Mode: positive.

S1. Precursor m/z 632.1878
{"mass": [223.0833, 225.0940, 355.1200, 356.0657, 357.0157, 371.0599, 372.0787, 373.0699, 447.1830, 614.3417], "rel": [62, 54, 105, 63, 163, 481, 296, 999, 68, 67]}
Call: Likely siloxane background ion. This scan alone may not settle the call. Eluted at 13.3 min.

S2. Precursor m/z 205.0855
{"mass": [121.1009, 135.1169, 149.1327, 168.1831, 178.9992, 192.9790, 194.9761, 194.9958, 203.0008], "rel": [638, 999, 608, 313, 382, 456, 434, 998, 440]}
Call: The ion is C12H13O3+. This scan alone may not settle the call. Eluted at 13.9 min.

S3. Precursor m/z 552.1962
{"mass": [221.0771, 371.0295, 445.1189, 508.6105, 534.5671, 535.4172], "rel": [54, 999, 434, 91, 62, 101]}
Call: Likely siloxane background ion. This scan alone may not settle the call. Eluted at 14.2 min.

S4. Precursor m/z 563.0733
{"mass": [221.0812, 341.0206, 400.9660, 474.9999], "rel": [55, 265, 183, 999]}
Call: Likely siloxane background ion. This scan alone may not settle the call. Eluted at 14.1 min.

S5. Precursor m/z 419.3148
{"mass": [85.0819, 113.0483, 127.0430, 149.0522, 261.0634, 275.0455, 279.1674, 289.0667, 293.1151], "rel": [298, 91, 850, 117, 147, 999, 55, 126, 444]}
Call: The ion is C26H43O4+. This scan alone may not settle the call. Much of the strong signal is not assigned to this ion. Eluted at 13.4 min.

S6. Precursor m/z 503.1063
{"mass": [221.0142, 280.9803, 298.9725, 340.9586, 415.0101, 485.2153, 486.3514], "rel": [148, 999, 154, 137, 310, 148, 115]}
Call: Likely siloxane background ion. This scan alone may not settle the call. Eluted at 14.0 min.

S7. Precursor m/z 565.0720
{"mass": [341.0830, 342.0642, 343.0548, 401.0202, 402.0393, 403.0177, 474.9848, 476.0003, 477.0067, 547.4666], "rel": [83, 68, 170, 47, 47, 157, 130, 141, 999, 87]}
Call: Likely siloxane background ion. This scan alone may not settle the call. Eluted at 14.2 min.

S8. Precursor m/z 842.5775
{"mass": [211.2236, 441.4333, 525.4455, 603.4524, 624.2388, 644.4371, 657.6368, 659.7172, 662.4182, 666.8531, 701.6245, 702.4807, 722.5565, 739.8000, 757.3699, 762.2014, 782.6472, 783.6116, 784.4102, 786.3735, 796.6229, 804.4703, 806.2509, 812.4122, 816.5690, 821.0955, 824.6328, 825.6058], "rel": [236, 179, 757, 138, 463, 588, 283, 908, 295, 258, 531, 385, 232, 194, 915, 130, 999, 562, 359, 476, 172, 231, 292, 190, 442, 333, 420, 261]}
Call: Tentative composition C50H76N5O6+. Another ion of the same compound would help confirm this. Eluted at 14.3 min.

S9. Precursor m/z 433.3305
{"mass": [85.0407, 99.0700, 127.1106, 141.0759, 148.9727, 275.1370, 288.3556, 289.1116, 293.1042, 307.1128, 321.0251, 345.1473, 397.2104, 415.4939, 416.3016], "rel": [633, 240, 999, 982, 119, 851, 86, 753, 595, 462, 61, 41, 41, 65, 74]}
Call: Tentative composition C27H45O4+. This scan alone may not settle the call. Much of the strong signal is not assigned to this ion. Eluted at 14.1 min.

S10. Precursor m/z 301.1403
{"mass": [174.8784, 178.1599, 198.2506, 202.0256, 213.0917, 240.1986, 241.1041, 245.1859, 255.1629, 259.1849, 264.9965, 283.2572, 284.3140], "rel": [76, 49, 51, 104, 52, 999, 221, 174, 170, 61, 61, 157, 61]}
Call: The ion is C16H22NaO4+. Another ion of the same compound would help confirm this. Eluted at 14.0 min.

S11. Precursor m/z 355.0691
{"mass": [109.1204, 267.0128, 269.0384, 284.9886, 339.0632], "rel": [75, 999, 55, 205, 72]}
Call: Likely siloxane background ion. This scan alone may not settle the call. Eluted at 13.9 min.

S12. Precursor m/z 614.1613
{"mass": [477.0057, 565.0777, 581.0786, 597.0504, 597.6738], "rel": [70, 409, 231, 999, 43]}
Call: Likely siloxane background ion. This scan alone may not settle the call. Eluted at 14.1 min.

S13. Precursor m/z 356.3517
{"mass": [100.1120, 118.1227, 283.2635, 356.3523], "rel": [195, 30, 331, 999], "label": ["C6H14N+", "C6H16NO+", "C18H35O2+", "C22H46NO2+ precursor"]}
Call: [M+H]+ of C22H45NO2; probably 2-(diethylamino)ethyl hexadecanoate, CCCCCCCCCCCCCCCC(=O)OCCN(CC)CC or a near isomer. Likely class: Fatty Acyls. Eluted at 13.7 min.
Chance of each structure for C22H45NO2 [M+H]+: 2-(diethylamino)ethyl hexadecanoate, CCCCCCCCCCCCCCCC(=O)OCCN(CC)CC, p=75% | something else, p=25%

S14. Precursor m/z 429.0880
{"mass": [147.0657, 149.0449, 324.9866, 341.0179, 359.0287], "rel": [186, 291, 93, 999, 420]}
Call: Likely siloxane background ion. Eluted at 13.9 min.

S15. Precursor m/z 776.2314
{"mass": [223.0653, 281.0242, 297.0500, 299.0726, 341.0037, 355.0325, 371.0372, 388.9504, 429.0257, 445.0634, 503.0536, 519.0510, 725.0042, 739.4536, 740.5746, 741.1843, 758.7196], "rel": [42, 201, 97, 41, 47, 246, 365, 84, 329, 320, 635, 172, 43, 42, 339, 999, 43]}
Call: Likely siloxane background ion. This scan alone may not settle the call. Eluted at 13.8 min.

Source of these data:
Mass spectrometer: LTQ Velos ETD
Preparation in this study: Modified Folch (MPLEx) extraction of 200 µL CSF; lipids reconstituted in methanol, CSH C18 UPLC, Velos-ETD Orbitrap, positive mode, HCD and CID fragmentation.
Method: lipidomics LC-MS/MS positive mode
Run type: pooled QC
Title: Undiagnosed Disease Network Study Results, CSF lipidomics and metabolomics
